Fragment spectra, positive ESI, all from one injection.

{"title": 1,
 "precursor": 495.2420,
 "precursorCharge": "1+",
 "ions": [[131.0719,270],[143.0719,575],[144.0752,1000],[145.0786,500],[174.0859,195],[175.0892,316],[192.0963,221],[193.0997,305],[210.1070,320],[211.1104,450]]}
Unassigned. RT 43 s.

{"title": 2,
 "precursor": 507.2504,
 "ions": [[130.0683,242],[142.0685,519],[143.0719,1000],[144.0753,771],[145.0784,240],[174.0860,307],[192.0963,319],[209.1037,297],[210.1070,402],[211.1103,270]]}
Not annotated. RT 50 s.

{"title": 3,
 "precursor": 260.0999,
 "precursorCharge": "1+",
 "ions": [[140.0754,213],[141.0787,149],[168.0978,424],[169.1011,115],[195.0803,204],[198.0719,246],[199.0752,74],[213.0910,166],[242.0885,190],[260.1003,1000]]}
Neutral losses: H2O to 242.0885. RT 56 s.

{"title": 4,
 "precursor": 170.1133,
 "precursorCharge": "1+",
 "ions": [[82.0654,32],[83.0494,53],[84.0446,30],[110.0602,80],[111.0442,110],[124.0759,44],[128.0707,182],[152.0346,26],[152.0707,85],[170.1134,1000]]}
Unassigned. RT 73 s.

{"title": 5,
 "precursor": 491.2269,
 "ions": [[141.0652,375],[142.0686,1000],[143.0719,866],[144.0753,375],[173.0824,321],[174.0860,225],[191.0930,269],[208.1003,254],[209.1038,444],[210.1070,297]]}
Low-mass fragments fit 173.0824 C9H9N4+. RT 77 s.

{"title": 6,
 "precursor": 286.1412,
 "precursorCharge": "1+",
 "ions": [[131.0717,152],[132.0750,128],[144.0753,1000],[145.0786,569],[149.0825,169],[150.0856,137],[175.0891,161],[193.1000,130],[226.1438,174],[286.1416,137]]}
Best ion formula, uncertain: C15H21NNaO3+. Another ion of the same compound would help confirm this. RT 78 s.

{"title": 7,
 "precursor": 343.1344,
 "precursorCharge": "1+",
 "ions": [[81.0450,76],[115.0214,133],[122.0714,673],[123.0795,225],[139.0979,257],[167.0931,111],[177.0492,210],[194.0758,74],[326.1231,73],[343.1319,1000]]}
Low-mass fragments fit 139.0979 C6H11N4+, 122.0714 C6H8N3+, 81.0450 C4H5N2+. RT 79 s.

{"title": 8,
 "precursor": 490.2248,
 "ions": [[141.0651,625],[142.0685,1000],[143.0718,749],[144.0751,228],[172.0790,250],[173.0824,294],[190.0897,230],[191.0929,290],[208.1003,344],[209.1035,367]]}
Low-mass fragments fit 173.0824 C9H9N4+. RT 94 s.

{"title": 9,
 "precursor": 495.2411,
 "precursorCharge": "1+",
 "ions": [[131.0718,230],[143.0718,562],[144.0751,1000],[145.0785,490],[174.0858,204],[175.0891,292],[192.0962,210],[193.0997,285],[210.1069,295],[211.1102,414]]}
Best ion formula, uncertain: C20H40NaO12+. Another ion of the same compound would help confirm this. Some main peaks are unassigned, so the spectrum may be mixed. RT 95 s.

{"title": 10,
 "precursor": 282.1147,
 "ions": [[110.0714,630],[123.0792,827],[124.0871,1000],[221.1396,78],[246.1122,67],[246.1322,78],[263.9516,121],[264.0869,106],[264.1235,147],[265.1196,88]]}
Unknown. RT 127 s.

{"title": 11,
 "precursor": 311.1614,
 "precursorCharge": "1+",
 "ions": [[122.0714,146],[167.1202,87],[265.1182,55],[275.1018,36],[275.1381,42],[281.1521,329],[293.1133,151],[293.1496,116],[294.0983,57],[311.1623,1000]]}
Reads as calcium adduct ion (CaC12H28N2O3Na+). RT 136 s.

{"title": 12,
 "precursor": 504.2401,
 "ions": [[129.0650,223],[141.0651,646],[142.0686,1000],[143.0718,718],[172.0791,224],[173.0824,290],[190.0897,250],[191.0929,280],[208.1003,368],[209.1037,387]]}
Low-mass fragments fit 173.0824 C9H9N4+. RT 153 s.

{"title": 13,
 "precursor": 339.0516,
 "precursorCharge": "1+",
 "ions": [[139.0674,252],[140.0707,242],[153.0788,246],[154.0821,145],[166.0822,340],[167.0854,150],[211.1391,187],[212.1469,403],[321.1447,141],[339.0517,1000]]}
Not annotated. RT 159 s.

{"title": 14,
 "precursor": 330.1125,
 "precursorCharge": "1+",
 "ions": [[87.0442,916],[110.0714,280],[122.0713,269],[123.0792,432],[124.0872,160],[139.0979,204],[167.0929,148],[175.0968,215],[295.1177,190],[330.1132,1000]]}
Low-mass fragments fit 139.0979 C6H11N4+, 124.0872 C6H10N3+, 122.0713 C6H8N3+, 110.0714 C5H8N3+, 87.0442 C4H7O2+. Often a marker: 110.0714 (histidine immonium); isomers are possible. RT 192 s.

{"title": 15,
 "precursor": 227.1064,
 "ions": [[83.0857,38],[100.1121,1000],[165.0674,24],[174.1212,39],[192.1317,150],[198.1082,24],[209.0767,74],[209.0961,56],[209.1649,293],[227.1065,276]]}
Low-mass fragments fit 100.1121 C6H14N+. Tentative formulas, best first: C7H19N2O4S+, score 0.34. RT 197 s.

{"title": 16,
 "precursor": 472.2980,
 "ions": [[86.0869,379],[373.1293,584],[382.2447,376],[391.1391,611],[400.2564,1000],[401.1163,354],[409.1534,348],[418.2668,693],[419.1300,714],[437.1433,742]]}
Neutral losses: 3 H2O to 418.2668. RT 243 s.

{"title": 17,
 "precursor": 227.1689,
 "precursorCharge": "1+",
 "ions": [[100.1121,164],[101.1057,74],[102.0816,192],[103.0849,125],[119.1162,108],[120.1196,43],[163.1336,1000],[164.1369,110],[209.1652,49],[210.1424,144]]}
Neutral losses: NH3 to 210.1424. RT 266 s.

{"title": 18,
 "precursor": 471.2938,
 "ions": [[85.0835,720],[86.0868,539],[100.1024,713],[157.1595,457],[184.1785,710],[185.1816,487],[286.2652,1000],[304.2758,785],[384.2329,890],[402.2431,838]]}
The ion is C24H40N4NaO4+. Another ion of the same compound would help confirm this. Some main peaks are unassigned, so the spectrum may be mixed. RT 274 s.

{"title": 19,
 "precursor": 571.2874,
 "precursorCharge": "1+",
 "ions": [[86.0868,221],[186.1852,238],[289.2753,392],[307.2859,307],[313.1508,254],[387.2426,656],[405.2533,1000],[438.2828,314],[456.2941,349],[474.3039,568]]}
Unassigned. RT 276 s.

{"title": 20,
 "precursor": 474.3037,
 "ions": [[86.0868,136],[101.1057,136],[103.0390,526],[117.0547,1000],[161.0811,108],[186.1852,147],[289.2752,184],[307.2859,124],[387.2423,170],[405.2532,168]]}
Low-mass fragments fit 161.0811 C7H13O4+, 117.0547 C5H9O3+, 103.0390 C4H7O3+. RT 279 s.

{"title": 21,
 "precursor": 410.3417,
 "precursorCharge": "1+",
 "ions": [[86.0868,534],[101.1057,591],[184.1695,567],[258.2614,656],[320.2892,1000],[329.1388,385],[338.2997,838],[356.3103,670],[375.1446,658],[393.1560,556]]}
Neutral losses: 3 H2O to 356.3103. RT 286 s.

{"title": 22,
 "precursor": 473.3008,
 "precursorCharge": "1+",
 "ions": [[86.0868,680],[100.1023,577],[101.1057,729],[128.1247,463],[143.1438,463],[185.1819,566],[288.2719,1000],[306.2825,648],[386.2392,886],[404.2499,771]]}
Unknown. RT 311 s.

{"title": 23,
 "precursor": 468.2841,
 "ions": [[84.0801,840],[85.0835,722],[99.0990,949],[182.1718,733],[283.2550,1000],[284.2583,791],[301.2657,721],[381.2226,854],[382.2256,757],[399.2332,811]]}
No confident match or formula. RT 312 s.

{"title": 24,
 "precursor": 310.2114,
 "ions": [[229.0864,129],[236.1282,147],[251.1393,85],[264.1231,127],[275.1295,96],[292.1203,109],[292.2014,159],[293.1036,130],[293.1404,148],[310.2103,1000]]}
Neutral losses: H2O to 292.2014. RT 317 s.

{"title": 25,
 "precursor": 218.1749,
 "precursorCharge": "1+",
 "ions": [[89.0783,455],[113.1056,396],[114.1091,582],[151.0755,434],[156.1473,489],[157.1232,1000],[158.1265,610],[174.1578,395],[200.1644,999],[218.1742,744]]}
Best ion formula, uncertain: C11H24NO3+. RT 326 s.

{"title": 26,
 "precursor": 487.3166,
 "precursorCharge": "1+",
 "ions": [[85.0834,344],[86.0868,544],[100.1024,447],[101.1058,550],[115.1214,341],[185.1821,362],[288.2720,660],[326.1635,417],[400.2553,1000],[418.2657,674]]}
Not annotated. RT 344 s.

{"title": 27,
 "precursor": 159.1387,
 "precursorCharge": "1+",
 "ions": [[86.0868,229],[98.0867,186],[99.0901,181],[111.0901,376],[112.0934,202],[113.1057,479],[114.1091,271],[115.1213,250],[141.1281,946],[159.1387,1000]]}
Neutral losses: H2O to 141.1281. Low-mass fragments fit 141.1281 C9H17O+. RT 358 s.

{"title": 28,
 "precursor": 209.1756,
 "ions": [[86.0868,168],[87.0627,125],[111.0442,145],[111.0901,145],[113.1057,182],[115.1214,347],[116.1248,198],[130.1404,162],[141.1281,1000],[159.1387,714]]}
Unknown. RT 361 s.

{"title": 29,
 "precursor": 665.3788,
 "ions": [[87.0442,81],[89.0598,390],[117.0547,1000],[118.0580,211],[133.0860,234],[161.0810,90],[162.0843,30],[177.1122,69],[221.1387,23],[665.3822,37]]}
Low-mass fragments fit 161.0810 C7H13O4+, 133.0860 C6H13O3+, 117.0547 C5H9O3+, 89.0598 C4H9O2+, 87.0442 C4H7O2+. Often a marker: 133.0860 (polyethylene glycol unit), 89.0598 (polyethylene glycol unit); isomers are possible. RT 365 s.

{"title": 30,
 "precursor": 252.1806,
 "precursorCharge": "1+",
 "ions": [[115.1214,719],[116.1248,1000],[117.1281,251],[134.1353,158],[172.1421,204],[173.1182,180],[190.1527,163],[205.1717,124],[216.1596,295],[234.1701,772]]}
The ion is C11H26NO5+. A better scan would help confirm this. Some main peaks are unassigned, so the spectrum may be mixed. RT 367 s.

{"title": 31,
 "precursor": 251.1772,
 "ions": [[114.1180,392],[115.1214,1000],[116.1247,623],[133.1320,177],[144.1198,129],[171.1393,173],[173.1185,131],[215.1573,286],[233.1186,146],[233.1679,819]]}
Unknown. RT 368 s.

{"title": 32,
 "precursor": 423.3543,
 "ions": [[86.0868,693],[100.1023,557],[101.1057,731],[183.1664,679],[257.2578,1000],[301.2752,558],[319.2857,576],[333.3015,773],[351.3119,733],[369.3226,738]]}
Neutral losses: 3 H2O to 369.3226. RT 372 s.

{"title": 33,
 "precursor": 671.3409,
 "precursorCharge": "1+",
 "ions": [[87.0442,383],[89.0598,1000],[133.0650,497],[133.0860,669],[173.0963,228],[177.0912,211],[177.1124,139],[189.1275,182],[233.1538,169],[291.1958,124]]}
Low-mass fragments fit 133.0860 C6H13O3+, 89.0598 C4H9O2+, 87.0442 C4H7O2+. Often a marker: 133.0860 (polyethylene glycol unit), 89.0598 (polyethylene glycol unit); isomers are possible. Tentative formulas, best first: C30H56O14P+, score 0.38; C37H51O11+, score 0.25; C35H52NaO11+, score 0.13. RT 375 s.

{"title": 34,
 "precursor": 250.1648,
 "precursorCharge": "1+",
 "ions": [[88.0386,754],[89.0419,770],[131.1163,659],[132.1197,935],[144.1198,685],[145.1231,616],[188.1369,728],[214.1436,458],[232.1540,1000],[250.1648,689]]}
Best ion formula, uncertain: C11H24NO5+. Some main peaks are unassigned, so the spectrum may be mixed. RT 375 s.

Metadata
Source given for the study: environmental samples
Acquired on: Q Exactive
Study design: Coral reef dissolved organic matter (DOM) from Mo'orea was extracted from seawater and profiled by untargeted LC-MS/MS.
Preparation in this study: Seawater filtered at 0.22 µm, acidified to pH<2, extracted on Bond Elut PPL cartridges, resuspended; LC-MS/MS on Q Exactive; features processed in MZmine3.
Setting: coral reef, Mo'orea
Material: seawater DOM (PPL extract)
Method: Q Exactive LC-MS/MS, PPL extract
Data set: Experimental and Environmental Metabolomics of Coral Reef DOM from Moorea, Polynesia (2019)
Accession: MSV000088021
